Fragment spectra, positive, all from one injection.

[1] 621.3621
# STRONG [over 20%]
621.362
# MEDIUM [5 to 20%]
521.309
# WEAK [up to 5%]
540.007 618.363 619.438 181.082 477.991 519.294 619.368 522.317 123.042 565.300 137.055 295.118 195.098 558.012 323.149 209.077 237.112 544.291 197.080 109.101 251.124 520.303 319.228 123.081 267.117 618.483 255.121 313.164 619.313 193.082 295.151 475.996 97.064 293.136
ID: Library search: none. No confident formula. Precursor loses C4H8 to 565.300. By mass alone: 123.081 C8H11O+, 109.101 C8H13+. Retention time: 6.3 min.

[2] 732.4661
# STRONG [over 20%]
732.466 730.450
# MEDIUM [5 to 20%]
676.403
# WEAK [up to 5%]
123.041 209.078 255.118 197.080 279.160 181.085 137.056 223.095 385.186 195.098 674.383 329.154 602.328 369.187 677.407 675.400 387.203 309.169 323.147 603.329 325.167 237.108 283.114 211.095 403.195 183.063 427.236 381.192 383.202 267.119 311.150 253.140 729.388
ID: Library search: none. Formula candidates: C39H67NNaO10+ (score 0.13, explains 97%). Precursor loses C4H8 to 676.403. Retention time: 6.7 min.

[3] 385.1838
# STRONG [over 20%]
255.120 [C11H20NaO5+] 123.042 121.061 [C6H10NaO+] 183.062 [C7H12NaO4+] 181.083 137.058 197.077 [C8H14NaO4+] 237.111
# MEDIUM [5 to 20%]
138.063 165.053 [C7H10NaO3+] 385.181 [C17H30NaO8+ (precursor)] 123.079 [C8H11O+] 139.075 [C8H11O2+] 225.075 137.095 [C9H13O+] 179.068 [C8H12NaO3+] 177.088 [C9H14NaO2+] 99.042 [C3H8NaO2+] 179.105 [C9H16NaO2+] 251.124 [C12H20NaO4+] 164.081 256.123 135.078 [C7H12NaO+] 383.170 311.149 [C16H23O6+ (CH7NaO2 lost)] 193.084 [C9H14NaO3+] 221.117 223.089 283.041 253.106 [C11H18NaO5+] 309.134 182.088 195.099 [C9H16NaO3+] 235.127 125.019 169.084 [C7H14NaO3+]
ID: Ion formula probably C17H30NaO8+. Retention time: 6.7 min.

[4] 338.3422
# STRONG [over 20%]
256.264 [C16H34NO+ (C6H10 lost)] 338.343 [C22H44NO+ (precursor)]
# MEDIUM [5 to 20%]
257.268
# WEAK [up to 5%]
209.080 83.085 102.092 88.076 81.070
ID: [M+H]+ of C22H43NO; probably N-cyclohexylhexadecanamide, CCCCCCCCCCCCCCCC(=O)NC1CCCCC1 or a near isomer. Class: Fatty Acyls. Retention time: 6.7 min.
Structure candidates for C22H43NO [M+H]+, most likely first: 73% N-cyclohexylhexadecanamide, CCCCCCCCCCCCCCCC(=O)NC1CCCCC1; 27% none of these

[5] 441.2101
# STRONG [over 20%]
123.041 181.083 237.110 179.069 255.121 209.083 311.147 137.056 439.236 197.079 223.096 [C12H15O4+] 193.085 [C11H13O3+] 163.072 [C8H12NaO2+] 183.062 [C7H12NaO4+] 121.064 [C8H9O+] 179.101 251.124 [C12H20NaO4+] 439.343 235.130 [C12H20NaO3+] 195.099 [C9H16NaO3+] 165.053 [C7H10NaO3+] 309.163 124.046 177.087 [C9H14NaO2+] 191.069 [C11H11O3+] 221.115 [C11H18NaO3+] 123.082 139.073 [C6H12NaO2+] 164.084 [C10H12O2+•] 267.119 [C12H20NaO5+] 253.103 [C11H18NaO5+]
# MEDIUM [5 to 20%]
101.059 [C5H9O2+] 211.096 [C11H15O4+] 137.099 295.151 [C14H24NaO5+] 237.146 [C12H22NaO3+]
ID: Likely formula C20H34O9 ([M+Na]+, ion C20H34NaO9+). This scan alone may not settle the call. Retention time: 6.7 min.

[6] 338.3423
# STRONG [over 20%]
256.263 [C16H34NO+ (C6H10 lost)] 338.341 [C22H44NO+ (precursor)] 209.079
# MEDIUM [5 to 20%]
257.267 135.116 [C10H15+] 221.114 193.083 81.071 [C6H9+] 95.086 [C7H11+] 183.062 249.144 123.079 [C8H11O+] 109.100 [C8H13+] 123.038 303.303 [C22H39+ (H2O + NH3 lost)] 149.134 97.064 [C6H9O+] 336.269 177.163 [C13H21+]
# WEAK [up to 5%]
163.072 121.063 263.166 123.115 69.069 279.162 137.135 223.090 83.086 114.092 205.088 102.091 191.063 107.087 237.114 137.055 181.083
ID: Likely formula C22H43NO ([M+H]+, ion C22H44NO+). This scan alone may not settle the call. Retention time: 6.7 min.

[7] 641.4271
# STRONG [over 20%]
289.144 [C17H21O4+] 317.139 [C18H21O5+] 215.070 [C13H11O3+] 391.212 233.081 [C13H13O4+] 261.076 [C14H13O5+] 363.218 [C21H31O5+] 187.075 [C12H11O2+] 243.065 [C14H11O4+] 261.148 [C16H21O3+]
# MEDIUM [5 to 20%]
290.148 275.128 [C16H19O4+] 318.141 335.149 [C18H23O6+] 216.074 307.153 [C17H23O5+] 307.082 [C15H15O7+] 392.214 175.075 [C11H11O2+] 235.095 [C13H15O4+] 205.086 [C12H13O3+] 217.085 [C13H13O3+] 191.070 [C11H11O3+] 364.220 279.086 [C14H15O6+] 159.080 [C11H11O+] 289.069 [C15H13O6+] 173.058 [C11H9O2+]
# WEAK [up to 5%]
219.065 [C12H11O4+] 234.083 262.151 291.155 189.091 262.080 325.092 244.067
ID: Likely formula C35H60O10 ([M+H]+, ion C35H61O10+). This ion alone may not settle the call. Retention time: 6.8 min.

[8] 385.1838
# STRONG [over 20%]
255.121 123.041 183.064 [C9H11O4+] 179.067 [C8H12NaO3+] 121.062 [C6H10NaO+] 137.056 163.074 [C8H12NaO2+] 181.084 237.109
# MEDIUM [5 to 20%]
197.078 [C8H14NaO4+] 138.062 164.080 195.100 [C11H15O3+] 253.109 209.080 125.020 [C4H6NaO3+] 139.074 [C8H11O2+] 385.181 [C17H30NaO8+ (precursor)] 179.102 256.125 123.080 [C8H11O+] 383.164 205.085 [C12H13O3+] 151.074 [C7H12NaO2+] 267.120 [C12H20NaO5+] 177.090 [C11H13O2+] 155.068 [C6H12NaO3+] 269.139 [C14H21O5+] 207.100 [C12H15O3+] 223.091 182.084 165.088 [C8H14NaO2+] 253.139 [C12H22NaO4+] 295.147 180.077 165.057
ID: Ion formula probably C17H30NaO8+. Retention time: 6.8 min.

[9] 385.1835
# STRONG [over 20%]
255.121 123.041 183.062 [C7H12NaO4+] 181.082 121.062 [C6H10NaO+] 137.058 237.110 197.078 [C8H14NaO4+] 223.095
# MEDIUM [5 to 20%]
179.069 [C8H12NaO3+] 165.051 [C7H10NaO3+] 123.080 [C8H11O+] 193.083 [C9H14NaO3+] 138.063 253.102 179.103 [C9H16NaO2+] 256.122 195.098 [C9H16NaO3+] 253.145 251.085 383.202 164.080 281.143 139.072 [C6H12NaO2+] 279.126 385.187 [C17H30NaO8+ (precursor)] 109.100 [C8H13+] 135.078 [C7H12NaO+] 122.067 125.019 163.073 [C8H12NaO2+] 207.102 [C12H15O3+] 109.064 [C7H9O+] 180.070 125.060 [C7H9O2+] 297.133 [C15H21O6+ (C2H9NaO2 lost)]
ID: Ion formula probably C17H30NaO8+. Retention time: 6.9 min.

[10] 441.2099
# STRONG [over 20%]
123.041 237.112 181.083 209.078 121.060 255.118 [C11H20NaO5+] 267.122 [C14H19O5+] 179.067 [C8H12NaO3+] 183.063 [C7H12NaO4+] 137.057 439.230 177.086 223.095 123.080 [C8H11O+] 197.078 [C8H14NaO4+] 165.051 [C7H10NaO3+] 193.083 [C9H14NaO3+] 251.126 239.093 237.147 [C14H21O3+] 195.100 [C9H16NaO3+] 235.128 283.115 [C12H20NaO6+]
# MEDIUM [5 to 20%]
293.138 441.211 [C20H34NaO9+ (precursor)] 311.146 [C14H24NaO6+] 164.077 163.074 [C10H11O2+] 439.195 253.144 [C14H21O4+] 169.047 [C6H10NaO4+] 309.166 [C15H26NaO5+] 221.115 251.087 [C11H16NaO5+] 179.102 253.105
ID: Likely formula C20H34O9 ([M+Na]+, ion C20H34NaO9+). This scan alone may not settle the call. Retention time: 6.9 min.

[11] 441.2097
# STRONG [over 20%]
123.042 237.110 209.078 193.085 [C11H13O3+] 195.100 [C11H15O3+] 181.085 439.236 137.057 255.119 [C11H20NaO5+] 221.113 [C11H18NaO3+] 295.153 [C16H23O5+] 223.095 121.061 441.207 [C20H34NaO9+ (precursor)] 251.123 197.079 163.072 [C8H12NaO2+] 311.147 253.104 [C11H18NaO5+] 165.054 [C9H9O3+] 267.121 177.086 179.065 179.105 [C11H15O2+]
# MEDIUM [5 to 20%]
183.063 [C7H12NaO4+] 235.127 265.105 [C12H18NaO5+] 237.143 281.135 [C13H22NaO5+] 268.124 164.083 [C10H12O2+•] 124.045 297.126 438.410 109.101 [C8H13+] 123.081 [C8H11O+]
ID: Likely formula C20H34O9 ([M+Na]+, ion C20H34NaO9+). This scan alone may not settle the call. Retention time: 6.9 min.

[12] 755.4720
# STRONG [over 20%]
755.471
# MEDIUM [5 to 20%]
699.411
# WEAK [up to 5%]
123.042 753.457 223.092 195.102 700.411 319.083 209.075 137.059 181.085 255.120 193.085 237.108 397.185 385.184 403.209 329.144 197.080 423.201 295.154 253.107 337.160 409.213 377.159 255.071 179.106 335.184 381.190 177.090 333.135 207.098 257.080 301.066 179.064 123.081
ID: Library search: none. No confident formula. Precursor loses C4H8 to 699.411. By mass alone: 123.081 C8H11O+. Retention time: 7.0 min.

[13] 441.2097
# STRONG [over 20%]
123.042 237.110 255.121 197.077 [C8H14NaO4+] 181.082 195.099 [C9H16NaO3+] 121.061 [C6H10NaO+] 267.122 [C14H19O5+] 237.145 [C12H22NaO3+] 209.077 193.083 [C9H14NaO3+] 137.058 183.063 [C7H12NaO4+] 235.132 [C14H19O3+] 253.105 223.094 [C10H16NaO4+] 179.068 [C8H12NaO3+] 251.127 [C14H19O4+] 165.051 [C7H10NaO3+] 251.091 179.103 [C9H16NaO2+] 256.125 311.148 [C16H23O6+] 439.235 441.213 [C20H34NaO9+ (precursor)]
# MEDIUM [5 to 20%]
205.082 [C10H14NaO3+] 309.132 [C14H22NaO6+] 439.198 138.063 97.064 [C6H9O+] 125.022 [C6H5O3+] 166.058 281.139 [C15H21O5+] 239.088 [C10H16NaO5+] 311.179 151.075 [C9H11O2+]
ID: Likely formula C20H34O9 ([M+Na]+, ion C20H34NaO9+). This scan alone may not settle the call. Retention time: 7.0 min.

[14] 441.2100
# STRONG [over 20%]
123.041 137.057 181.083 237.110 255.122 [C13H19O5+] 193.083 [C9H14NaO3+] 195.101 [C11H15O3+] 439.235 311.148 [C16H23O6+] 209.078 251.126 197.077 [C8H14NaO4+] 183.061 179.070 [C10H11O3+]
# MEDIUM [5 to 20%]
223.095 [C12H15O4+] 121.062 [C6H10NaO+] 207.100 [C10H16NaO3+] 163.073 [C8H12NaO2+] 237.148 [C14H21O3+] 267.123 [C14H19O5+] 177.087 221.117 [C13H17O3+] 179.105 [C11H15O2+] 309.172 164.083 [C10H12O2+•] 139.073 [C6H12NaO2+] 153.053 [C6H10NaO3+] 251.087 165.053 [C7H10NaO3+] 138.062 283.120 235.130 [C12H20NaO3+] 205.082 [C10H14NaO3+] 381.188 [C18H30NaO7+ (C2H4O2 lost)] 135.077 [C7H12NaO+] 239.125 [C11H20NaO4+]
ID: Likely formula C20H34O9 ([M+Na]+, ion C20H34NaO9+). This scan alone may not settle the call. Retention time: 7.0 min.

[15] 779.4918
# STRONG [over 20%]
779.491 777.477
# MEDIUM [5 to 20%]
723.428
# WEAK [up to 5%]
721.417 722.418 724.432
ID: Ion formula probably C43H71O12+. This ion alone may not settle the call. Retention time: 7.0 min.

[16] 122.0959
# STRONG [over 20%]
122.096 [C8H12N+ (precursor)]
# MEDIUM [5 to 20%]
107.073 [C7H9N+•] 106.066 [C7H8N+ (CH4 lost)] 79.054 [C6H7+ (C2H5N lost)] 77.038 [C6H5+ (C2H7N lost)]
# WEAK [up to 5%]
120.083 105.042 94.064 [C6H8N+ (C2H4 lost)]
ID: Likely formula C8H11N ([M+H]+, ion C8H12N+). Retention time: 7.0 min.
Structure candidates for C8H11N [M+H]+, most likely first: 21% 2,4,6-Trimethylpyridine, Cc1cc(C)nc(C)c1; 4% 3,5-Xylidine, Cc1cc(C)cc(N)c1; 3% 2,3-Xylidine, Cc1cccc(N)c1C; 3% 2,4-Dimethylaniline, Cc1ccc(N)c(C)c1; 69% none of these

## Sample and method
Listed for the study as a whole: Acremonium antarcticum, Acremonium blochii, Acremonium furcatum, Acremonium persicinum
Mass spectrometer: impact HD
Preparation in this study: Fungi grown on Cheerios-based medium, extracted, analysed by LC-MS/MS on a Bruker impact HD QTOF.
Method: LC-MS/MS, Bruker impact HD
Medium: Cheerios-based medium
Project: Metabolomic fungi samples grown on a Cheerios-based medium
